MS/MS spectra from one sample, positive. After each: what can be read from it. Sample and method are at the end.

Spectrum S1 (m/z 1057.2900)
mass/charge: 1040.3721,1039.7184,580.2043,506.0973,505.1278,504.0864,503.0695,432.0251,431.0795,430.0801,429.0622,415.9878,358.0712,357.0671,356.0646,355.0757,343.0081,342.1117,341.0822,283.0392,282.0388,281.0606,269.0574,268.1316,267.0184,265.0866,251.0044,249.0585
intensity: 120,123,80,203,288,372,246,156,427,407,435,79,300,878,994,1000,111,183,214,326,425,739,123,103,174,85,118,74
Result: Reads as siloxane background ion. This scan alone may not settle the call. RT = 24.9 min

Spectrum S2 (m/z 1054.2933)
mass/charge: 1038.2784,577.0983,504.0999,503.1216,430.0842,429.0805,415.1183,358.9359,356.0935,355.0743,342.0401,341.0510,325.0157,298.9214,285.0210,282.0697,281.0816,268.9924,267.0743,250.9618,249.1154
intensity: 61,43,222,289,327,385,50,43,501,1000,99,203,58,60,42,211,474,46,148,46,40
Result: Reads as siloxane background ion. This scan alone may not settle the call. RT = 24.9 min

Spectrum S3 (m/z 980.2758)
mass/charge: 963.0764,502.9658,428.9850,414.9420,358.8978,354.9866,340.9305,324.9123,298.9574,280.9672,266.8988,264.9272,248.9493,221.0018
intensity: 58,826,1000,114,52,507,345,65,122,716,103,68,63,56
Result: Reads as siloxane background ion. This scan alone may not settle the call. RT = 24.5 min

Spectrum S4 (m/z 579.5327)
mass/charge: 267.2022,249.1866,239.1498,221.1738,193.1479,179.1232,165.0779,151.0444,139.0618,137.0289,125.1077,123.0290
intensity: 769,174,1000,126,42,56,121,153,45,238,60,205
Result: The ion is C37H71O4+. This scan alone may not settle the call. RT = 23.9 min

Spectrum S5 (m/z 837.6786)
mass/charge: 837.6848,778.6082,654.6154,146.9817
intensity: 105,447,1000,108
annotation: C47H95N2NaO6P+ precursor,C44H86NNaO6P+,-,C2H5NaO4P+
Result: Probably SM 42:1;O2, C47H95N2O6P, as [M+Na]+. RT = 24.2 min

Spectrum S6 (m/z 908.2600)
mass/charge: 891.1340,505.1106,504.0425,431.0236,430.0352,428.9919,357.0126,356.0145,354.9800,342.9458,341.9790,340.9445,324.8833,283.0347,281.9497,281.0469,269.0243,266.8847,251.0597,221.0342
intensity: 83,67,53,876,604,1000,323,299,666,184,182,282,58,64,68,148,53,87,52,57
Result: Reads as siloxane background ion. This scan alone may not settle the call. RT = 24.0 min

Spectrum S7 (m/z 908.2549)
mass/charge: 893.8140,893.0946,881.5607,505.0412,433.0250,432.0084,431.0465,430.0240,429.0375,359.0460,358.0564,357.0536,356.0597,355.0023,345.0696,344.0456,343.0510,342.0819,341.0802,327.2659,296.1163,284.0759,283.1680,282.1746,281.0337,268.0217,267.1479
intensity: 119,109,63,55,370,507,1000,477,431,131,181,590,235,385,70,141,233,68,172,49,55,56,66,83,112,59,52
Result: Reads as siloxane background ion. This scan alone may not settle the call. RT = 24.0 min

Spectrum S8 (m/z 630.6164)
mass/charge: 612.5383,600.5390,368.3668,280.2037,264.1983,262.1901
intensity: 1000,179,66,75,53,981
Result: Tentative composition C42H80NO2+. This scan alone may not settle the call. Much of the strong signal is not assigned to this ion. RT = 24.4 min

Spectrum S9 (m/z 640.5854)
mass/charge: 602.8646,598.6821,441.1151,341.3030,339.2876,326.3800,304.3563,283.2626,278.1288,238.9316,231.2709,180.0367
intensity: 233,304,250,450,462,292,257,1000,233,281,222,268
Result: C39H78NO5+; most likely C39H74O5 as [M+NH4]+. No structure assigned. RT = 24.1 min

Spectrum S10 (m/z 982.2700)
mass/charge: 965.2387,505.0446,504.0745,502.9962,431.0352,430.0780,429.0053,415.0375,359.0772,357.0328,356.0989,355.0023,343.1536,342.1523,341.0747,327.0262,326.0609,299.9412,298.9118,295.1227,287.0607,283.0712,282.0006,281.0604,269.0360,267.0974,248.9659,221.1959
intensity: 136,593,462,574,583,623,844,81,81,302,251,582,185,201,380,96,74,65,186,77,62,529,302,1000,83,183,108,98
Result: Reads as siloxane background ion. This scan alone may not settle the call. RT = 24.5 min

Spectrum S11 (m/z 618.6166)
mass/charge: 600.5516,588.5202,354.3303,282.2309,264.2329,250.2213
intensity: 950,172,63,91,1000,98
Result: The ion is C41H80NO2+. This scan alone may not settle the call. Much of the strong signal is not assigned to this ion. RT = 24.7 min

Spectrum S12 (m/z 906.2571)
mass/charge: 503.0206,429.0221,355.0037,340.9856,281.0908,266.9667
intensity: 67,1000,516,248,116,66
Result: Reads as siloxane background ion. This scan alone may not settle the call. RT = 24.0 min

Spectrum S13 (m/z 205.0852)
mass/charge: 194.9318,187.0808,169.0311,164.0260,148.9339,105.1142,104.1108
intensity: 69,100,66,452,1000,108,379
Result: The ion is C12H13O3+. This scan alone may not settle the call. Much of the strong signal is not assigned to this ion. RT = 24.8 min

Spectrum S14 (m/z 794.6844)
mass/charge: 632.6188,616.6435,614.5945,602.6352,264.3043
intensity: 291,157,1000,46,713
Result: The ion is C48H92NO7+. This scan alone may not settle the call. RT = 24.2 min

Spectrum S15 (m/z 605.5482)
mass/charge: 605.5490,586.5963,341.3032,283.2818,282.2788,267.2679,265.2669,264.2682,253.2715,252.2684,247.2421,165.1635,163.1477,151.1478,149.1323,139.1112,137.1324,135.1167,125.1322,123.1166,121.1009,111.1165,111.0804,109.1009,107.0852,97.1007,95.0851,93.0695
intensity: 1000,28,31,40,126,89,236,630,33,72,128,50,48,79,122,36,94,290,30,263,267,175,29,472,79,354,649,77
annotation: C39H73O4+ precursor,-,C21H41O3+,-,-,C18H35O+,-,-,-,-,C18H31+,C12H21+,C12H19+,C11H19+,C11H17+,C9H15O+,C10H17+,C10H15+,C9H17+,C9H15+,C9H13+,C8H15+,C7H11O+,C8H13+,C8H11+,C7H13+,C7H11+,C7H9+
Result: C39H73O4+; most likely C39H74O5 as [M+H-H2O]+. No structure assigned. Class: Glycerolipids. This scan alone may not settle the call. RT = 24.1 min

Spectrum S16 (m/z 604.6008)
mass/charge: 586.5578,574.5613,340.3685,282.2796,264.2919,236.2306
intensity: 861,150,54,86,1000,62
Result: Tentative composition C40H78NO2+. This scan alone may not settle the call. Much of the strong signal is not assigned to this ion. RT = 24.3 min

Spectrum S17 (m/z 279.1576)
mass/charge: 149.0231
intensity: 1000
annotation: C8H5O3+
Result: C16H23O4+; most likely C16H22O4 as [M+H]+. No structure assigned. Class: Benzene and substituted derivatives. RT = 24.1 min.
Ranked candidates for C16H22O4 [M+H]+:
  Dibutyl phthalate, CCCCOC(=O)c1ccccc1C(=O)OCCCC 0.27
  Octyl hydrogen phthalate, CCCCCCCCOC(=O)c1ccccc1C(=O)O 0.07
  Diisobutyl phthalate, CC(C)COC(=O)c1ccccc1C(=O)OCC(C)C 0.07
  other 0.59

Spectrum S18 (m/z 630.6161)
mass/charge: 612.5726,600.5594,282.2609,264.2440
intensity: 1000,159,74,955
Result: The ion is C42H80NO2+. This scan alone may not settle the call. Much of the strong signal is not assigned to this ion. RT = 24.2 min

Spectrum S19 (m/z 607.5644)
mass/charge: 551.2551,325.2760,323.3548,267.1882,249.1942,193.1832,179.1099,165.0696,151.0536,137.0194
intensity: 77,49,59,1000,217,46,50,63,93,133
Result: The ion is C39H75O4+. This scan alone may not settle the call. RT = 24.8 min

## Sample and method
Source: Homo sapiens
Acquired on: LTQ Velos ETD
Method: LC-MS/MS lipidomics, positive mode
Material: blood plasma
Clinical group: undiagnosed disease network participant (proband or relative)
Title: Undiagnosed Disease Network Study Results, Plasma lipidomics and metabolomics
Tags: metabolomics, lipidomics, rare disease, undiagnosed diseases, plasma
